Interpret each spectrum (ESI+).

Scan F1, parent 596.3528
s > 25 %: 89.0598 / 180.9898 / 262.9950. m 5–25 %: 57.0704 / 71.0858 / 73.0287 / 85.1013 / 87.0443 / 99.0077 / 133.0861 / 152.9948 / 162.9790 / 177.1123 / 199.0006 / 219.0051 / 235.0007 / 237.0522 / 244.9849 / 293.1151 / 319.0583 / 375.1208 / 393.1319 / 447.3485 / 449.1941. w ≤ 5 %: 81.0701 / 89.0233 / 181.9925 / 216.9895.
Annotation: Likely formula C28H51O10P ([M+NH4]+, ion C28H55NO10P+). Estimated probability 0.78. Retention 5.1 min.
Peak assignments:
  57.0704: C4H9+
  71.0858: C5H11+
  73.0287: C3H5O2+
  81.0701: C6H9+
  85.1013: C6H13+
  87.0443: C4H7O2+
  89.0598: C4H9O2+
  99.0077: C4H3O3+
  133.0861: C6H13O3+
  152.9948: C3H6O5P+
  162.9790: C4H4O5P+
  177.1123: C8H17O4+
  180.9898: C4H6O6P+
  199.0006: C4H8O7P+
  216.9895: C7H6O6P+
  219.0051: C7H8O6P+
  235.0007: C7H8O7P+
  237.0522: C8H14O6P+
  244.9849: C8H6O7P+
  262.9950: C8H8O8P+
  293.1151: C12H22O6P+
Ranked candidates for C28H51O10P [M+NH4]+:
  CCCCOC(=O)CC(C(=O)OCCCC)P(=O)(OCCCC)C(CC(=O)OCCCC)C(=O)OCCCC (in silico), p=0.16
  other, p=0.84

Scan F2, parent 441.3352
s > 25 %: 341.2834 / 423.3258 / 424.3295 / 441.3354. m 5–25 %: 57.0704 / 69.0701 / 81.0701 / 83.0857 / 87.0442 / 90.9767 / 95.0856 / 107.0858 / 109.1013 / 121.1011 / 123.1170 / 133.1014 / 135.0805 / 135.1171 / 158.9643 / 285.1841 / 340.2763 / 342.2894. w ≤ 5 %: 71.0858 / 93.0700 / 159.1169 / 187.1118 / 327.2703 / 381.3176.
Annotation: Likely formula C29H44O3 ([M+H]+, ion C29H45O3+). Estimated probability 0.85. Retention 5.1 min.
Peak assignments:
  57.0704: C4H9+
  69.0701: C5H9+
  71.0858: C5H11+
  81.0701: C6H9+
  83.0857: C6H11+
  87.0442: C4H7O2+
  93.0700: C7H9+
  95.0856: C7H11+
  107.0858: C8H11+
  109.1013: C8H13+
  121.1011: C9H13+
  123.1170: C9H15+
  133.1014: C10H13+
  135.1171: C10H15+
  159.1169: C12H15+
  187.1118: C13H15O+
  285.1841: C19H25O2+ (C10H20O lost)
  327.2703: C23H35O+ (C6H10O2 lost)
  340.2763: C24H36O+•
  341.2834: C24H37O+ (C5H8O2 lost)
  381.3176: C27H41O+ (C2H4O2 lost)
  423.3258: C29H43O2+ (H2O lost)
  441.3354: C29H45O3+ (precursor)

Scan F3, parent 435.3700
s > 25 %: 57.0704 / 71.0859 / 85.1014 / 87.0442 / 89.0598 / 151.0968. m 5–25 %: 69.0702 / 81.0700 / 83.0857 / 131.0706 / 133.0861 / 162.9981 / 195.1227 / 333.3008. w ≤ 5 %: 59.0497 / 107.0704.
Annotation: Best ion formula, uncertain: C24H51O6+. Estimated probability 0.55. Retention 5.1 min.
Peak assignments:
  57.0704: C4H9+
  59.0497: C3H7O+
  69.0702: C5H9+
  71.0859: C5H11+
  81.0700: C6H9+
  83.0857: C6H11+
  85.1014: C6H13+
  87.0442: C4H7O2+
  107.0704: C4H11O3+
  131.0706: C6H11O3+
  151.0968: C6H15O4+
  195.1227: C8H19O5+
  333.3008: C19H41O4+ (C5H10O2 lost)
Ranked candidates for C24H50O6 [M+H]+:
  CCCCCCCCCCCCCCOCCOCCOCCOCCOCCO, p=0.43
  other, p=0.57

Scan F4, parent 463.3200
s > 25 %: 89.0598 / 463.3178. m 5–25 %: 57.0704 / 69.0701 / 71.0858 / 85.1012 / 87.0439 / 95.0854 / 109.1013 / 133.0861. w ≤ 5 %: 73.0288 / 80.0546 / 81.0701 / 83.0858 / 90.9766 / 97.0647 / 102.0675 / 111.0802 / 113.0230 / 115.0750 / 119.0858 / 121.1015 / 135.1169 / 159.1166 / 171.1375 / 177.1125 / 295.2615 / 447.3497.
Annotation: Likely formula C29H44O3 ([M+Na]+, ion C29H44NaO3+). This ion alone may not settle the call. Estimated probability 0.77. Retention 5.1 min.
Peak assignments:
  57.0704: C4H9+
  69.0701: C5H9+
  71.0858: C5H11+
  73.0288: C3H5O2+
  81.0701: C6H9+
  83.0858: C6H11+
  85.1012: C6H13+
  87.0439: C4H7O2+
  95.0854: C7H11+
  97.0647: C6H9O+
  109.1013: C8H13+
  111.0802: C7H11O+
  113.0230: C5H5O3+
  115.0750: C6H11O2+
  119.0858: C9H11+
  121.1015: C9H13+
  135.1169: C10H15+
  159.1166: C12H15+
  171.1375: C10H19O2+
  463.3178: C29H44NaO3+ (precursor)

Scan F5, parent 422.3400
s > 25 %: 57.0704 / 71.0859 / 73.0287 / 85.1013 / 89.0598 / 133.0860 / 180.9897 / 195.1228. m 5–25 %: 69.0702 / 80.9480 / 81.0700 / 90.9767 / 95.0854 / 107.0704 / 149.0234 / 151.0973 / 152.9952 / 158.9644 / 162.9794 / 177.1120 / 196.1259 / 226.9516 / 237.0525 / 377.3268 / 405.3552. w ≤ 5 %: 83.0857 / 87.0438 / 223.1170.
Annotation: Fragments with one fitting formula: 107.0704 C4H11O3+, 95.0854 C7H11+, 89.0598 C4H9O2+, 85.1013 C6H13+, 81.0700 C6H9+, 73.0287 C3H5O2+, 71.0859 C5H11+, 69.0702 C5H9+, 57.0704 C4H9+. Commonly read as 89.0598 (polyethylene glycol unit), though other structures fit. Retention 5.1 min.

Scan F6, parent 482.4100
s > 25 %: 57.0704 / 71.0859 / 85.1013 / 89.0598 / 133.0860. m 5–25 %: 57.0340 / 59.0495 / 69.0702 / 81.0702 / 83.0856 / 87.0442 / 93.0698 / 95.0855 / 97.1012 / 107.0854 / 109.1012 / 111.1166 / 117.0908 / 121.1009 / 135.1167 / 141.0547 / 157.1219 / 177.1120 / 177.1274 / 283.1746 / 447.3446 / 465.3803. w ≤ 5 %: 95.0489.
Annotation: Fragments with one fitting formula: 135.1167 C10H15+, 121.1009 C9H13+, 111.1166 C8H15+, 109.1012 C8H13+, 107.0854 C8H11+, 97.1012 C7H13+, 95.0855 C7H11+, 93.0698 C7H9+, 89.0598 C4H9O2+, 87.0442 C4H7O2+, 85.1013 C6H13+, 83.0856 C6H11+, 81.0702 C6H9+, 71.0859 C5H11+, 69.0702 C5H9+, 59.0495 C3H7O+, 57.0704 C4H9+, 57.0340 C3H5O+. Commonly read as 89.0598 (polyethylene glycol unit), though other structures fit. Retention 5.1 min.

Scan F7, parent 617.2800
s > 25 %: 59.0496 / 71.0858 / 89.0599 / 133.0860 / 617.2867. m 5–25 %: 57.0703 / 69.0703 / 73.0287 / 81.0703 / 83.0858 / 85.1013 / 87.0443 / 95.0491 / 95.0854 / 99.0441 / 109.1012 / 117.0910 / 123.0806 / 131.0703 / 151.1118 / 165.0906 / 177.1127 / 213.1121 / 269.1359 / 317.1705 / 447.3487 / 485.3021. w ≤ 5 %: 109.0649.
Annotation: Fragments with one fitting formula: 109.1012 C8H13+, 95.0854 C7H11+, 89.0599 C4H9O2+, 87.0443 C4H7O2+, 85.1013 C6H13+, 83.0858 C6H11+, 81.0703 C6H9+, 73.0287 C3H5O2+, 71.0858 C5H11+, 69.0703 C5H9+, 59.0496 C3H7O+, 57.0703 C4H9+. Commonly read as 89.0599 (polyethylene glycol unit), though other structures fit. Retention 5.1 min.

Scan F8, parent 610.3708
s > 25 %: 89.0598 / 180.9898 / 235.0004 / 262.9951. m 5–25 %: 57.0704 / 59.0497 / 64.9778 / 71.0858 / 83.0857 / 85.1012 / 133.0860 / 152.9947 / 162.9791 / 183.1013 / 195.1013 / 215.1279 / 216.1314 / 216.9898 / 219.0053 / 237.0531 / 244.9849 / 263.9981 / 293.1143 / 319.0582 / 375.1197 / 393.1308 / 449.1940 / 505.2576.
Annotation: Fragments with one fitting formula: 89.0598 C4H9O2+, 85.1012 C6H13+, 83.0857 C6H11+, 71.0858 C5H11+, 59.0497 C3H7O+, 57.0704 C4H9+. Commonly read as 89.0598 (polyethylene glycol unit), though other structures fit. Candidate ion formulas, none certain: C29H57NO10P+ (87% of fragment height). Retention 5.1 min.

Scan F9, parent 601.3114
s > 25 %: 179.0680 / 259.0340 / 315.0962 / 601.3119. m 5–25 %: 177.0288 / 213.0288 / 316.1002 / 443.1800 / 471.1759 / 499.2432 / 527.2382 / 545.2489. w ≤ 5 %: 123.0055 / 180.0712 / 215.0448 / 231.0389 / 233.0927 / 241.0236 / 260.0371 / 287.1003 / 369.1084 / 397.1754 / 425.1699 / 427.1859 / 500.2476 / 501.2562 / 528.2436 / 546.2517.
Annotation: Likely formula C28H51O10P ([M+Na]+, ion C28H51NaO10P+). Estimated probability 0.84. Retention 5.0 min.
Peak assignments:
  177.0288: C4H11NaO4P+
  179.0680: C8H12NaO3+
  213.0288: C7H11NaO4P+
  215.0448: C7H13NaO4P+
  241.0236: C8H11NaO5P+
  259.0340: C8H13NaO6P+
  315.0962: C12H21NaO6P+
  369.1084: C15H23NaO7P+
  425.1699: C19H31NaO7P+ (C9H20O3 lost)
  443.1800: C19H33NaO8P+ (C9H18O2 lost)
  471.1759: C20H33NaO9P+ (C8H18O lost)
  501.2562: C23H43NaO8P+ (C5H8O2 lost)
  527.2382: C24H41NaO9P+ (C4H10O lost)
  545.2489: C24H43NaO10P+ (C4H8 lost)
  601.3119: C28H51NaO10P+ (precursor)

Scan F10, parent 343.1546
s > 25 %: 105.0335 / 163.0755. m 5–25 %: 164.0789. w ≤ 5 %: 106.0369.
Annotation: [M+H]+ of C20H22O5; best candidate, uncertain: Di(propylene glycol) dibenzoate, CC(COCC(C)OC(=O)c1ccccc1)OC(=O)c1ccccc1. Likely class: Benzene and substituted derivatives. Estimated probability 0.61. Retention 5.1 min.
Peak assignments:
  105.0335: C7H5O+
  163.0755: C10H11O2+ (C10H12O3 lost)
Ranked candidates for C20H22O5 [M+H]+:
  Di(propylene glycol) dibenzoate, CC(COCC(C)OC(=O)c1ccccc1)OC(=O)c1ccccc1, p=0.61
  2-(2-benzoyloxypropoxy)propyl benzoate, CC(COC(=O)c1ccccc1)OCC(C)OC(=O)c1ccccc1, p=0.11
  3-(3-benzoyloxypropoxy)propyl benzoate, O=C(OCCCOCCCOC(=O)c1ccccc1)c1ccccc1, p=0.10
  2-(1-benzoyloxypropan-2-yloxy)propyl benzoate, CC(COC(=O)c1ccccc1)OC(C)COC(=O)c1ccccc1, p=0.09
  other, p=0.09

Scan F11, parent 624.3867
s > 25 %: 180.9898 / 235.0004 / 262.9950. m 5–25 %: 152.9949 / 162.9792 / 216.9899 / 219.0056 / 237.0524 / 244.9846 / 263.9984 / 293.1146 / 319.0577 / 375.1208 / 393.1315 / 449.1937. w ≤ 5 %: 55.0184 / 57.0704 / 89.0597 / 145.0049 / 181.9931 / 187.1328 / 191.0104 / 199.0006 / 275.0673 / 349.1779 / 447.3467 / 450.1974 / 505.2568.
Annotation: Best ion formula, uncertain: C30H59NO10P+. Estimated probability 0.67. Retention 5.0 min.
Peak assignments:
  57.0704: C4H9+
  89.0597: C4H9O2+
  152.9949: C3H6O5P+
  162.9792: C4H4O5P+
  180.9898: C4H6O6P+
  191.0104: C6H8O5P+
  216.9899: C7H6O6P+
  219.0056: C7H8O6P+
  235.0004: C7H8O7P+
  237.0524: C8H14O6P+
  244.9846: C8H6O7P+
  262.9950: C8H8O8P+
  293.1146: C12H22O6P+
  319.0577: C12H16O8P+

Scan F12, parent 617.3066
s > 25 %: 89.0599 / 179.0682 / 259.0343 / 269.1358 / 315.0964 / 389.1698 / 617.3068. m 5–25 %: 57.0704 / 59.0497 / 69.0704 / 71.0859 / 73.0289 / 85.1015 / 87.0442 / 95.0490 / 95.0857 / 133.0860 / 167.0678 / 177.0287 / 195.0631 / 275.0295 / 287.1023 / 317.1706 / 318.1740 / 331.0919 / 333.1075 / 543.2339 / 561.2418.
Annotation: Losses from the precursor: C4H8 to 561.2418. Fragments with one fitting formula: 95.0857 C7H11+, 89.0599 C4H9O2+, 87.0442 C4H7O2+, 85.1015 C6H13+, 73.0289 C3H5O2+, 71.0859 C5H11+, 69.0704 C5H9+, 59.0497 C3H7O+, 57.0704 C4H9+. Commonly read as 89.0599 (polyethylene glycol unit), though other structures fit. Retention 5.1 min.

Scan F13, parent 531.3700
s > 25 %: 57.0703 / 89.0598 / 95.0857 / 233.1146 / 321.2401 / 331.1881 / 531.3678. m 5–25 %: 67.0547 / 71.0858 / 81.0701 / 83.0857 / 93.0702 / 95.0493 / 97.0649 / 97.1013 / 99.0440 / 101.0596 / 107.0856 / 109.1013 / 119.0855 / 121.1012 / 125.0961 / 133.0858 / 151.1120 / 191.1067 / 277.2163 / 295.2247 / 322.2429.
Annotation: Fragments with one fitting formula: 121.1012 C9H13+, 119.0855 C9H11+, 109.1013 C8H13+, 107.0856 C8H11+, 97.1013 C7H13+, 95.0857 C7H11+, 93.0702 C7H9+, 89.0598 C4H9O2+, 83.0857 C6H11+, 81.0701 C6H9+, 71.0858 C5H11+, 67.0547 C5H7+, 57.0703 C4H9+. Commonly read as 89.0598 (polyethylene glycol unit), though other structures fit. Retention 5.1 min.

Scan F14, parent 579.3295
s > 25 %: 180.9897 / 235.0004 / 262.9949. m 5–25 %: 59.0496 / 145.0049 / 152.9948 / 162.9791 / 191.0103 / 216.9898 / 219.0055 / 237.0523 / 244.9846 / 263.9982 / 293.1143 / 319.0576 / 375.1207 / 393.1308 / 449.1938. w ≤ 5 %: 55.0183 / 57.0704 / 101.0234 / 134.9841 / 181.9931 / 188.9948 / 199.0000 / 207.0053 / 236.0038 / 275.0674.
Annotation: Best ion formula, uncertain: C28H52O10P+. Estimated probability 0.67. Retention 5.0 min.
Peak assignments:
  55.0183: C3H3O+
  57.0704: C4H9+
  59.0496: C3H7O+
  145.0049: C5H6O3P+
  152.9948: C3H6O5P+
  162.9791: C4H4O5P+
  180.9897: C4H6O6P+
  188.9948: C6H6O5P+
  191.0103: C6H8O5P+
  207.0053: C6H8O6P+
  216.9898: C7H6O6P+
  219.0055: C7H8O6P+
  235.0004: C7H8O7P+
  237.0523: C8H14O6P+
  244.9846: C8H6O7P+
  262.9949: C8H8O8P+
  293.1143: C12H22O6P+
  393.1308: C16H26O9P+ (C12H26O lost)
  449.1938: C20H34O9P+ (C8H18O lost)

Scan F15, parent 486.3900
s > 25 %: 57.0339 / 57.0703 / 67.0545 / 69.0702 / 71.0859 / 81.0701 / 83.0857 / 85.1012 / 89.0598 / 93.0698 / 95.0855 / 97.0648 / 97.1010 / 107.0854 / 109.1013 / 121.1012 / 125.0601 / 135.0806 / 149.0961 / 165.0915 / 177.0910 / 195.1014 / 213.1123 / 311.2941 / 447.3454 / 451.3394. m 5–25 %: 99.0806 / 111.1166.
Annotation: Fragments with one fitting formula: 121.1012 C9H13+, 111.1166 C8H15+, 109.1013 C8H13+, 107.0854 C8H11+, 97.1010 C7H13+, 95.0855 C7H11+, 93.0698 C7H9+, 89.0598 C4H9O2+, 85.1012 C6H13+, 83.0857 C6H11+, 81.0701 C6H9+, 71.0859 C5H11+, 69.0702 C5H9+, 67.0545 C5H7+, 57.0703 C4H9+, 57.0339 C3H5O+. Commonly read as 89.0598 (polyethylene glycol unit), though other structures fit. Retention 5.1 min.

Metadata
Source: Homo sapiens
Acquired on: Q Exactive
Material: oral cavity swab
Method: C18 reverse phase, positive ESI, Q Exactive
Time: day 1
Extract: ethanol-water (9:1)
Repository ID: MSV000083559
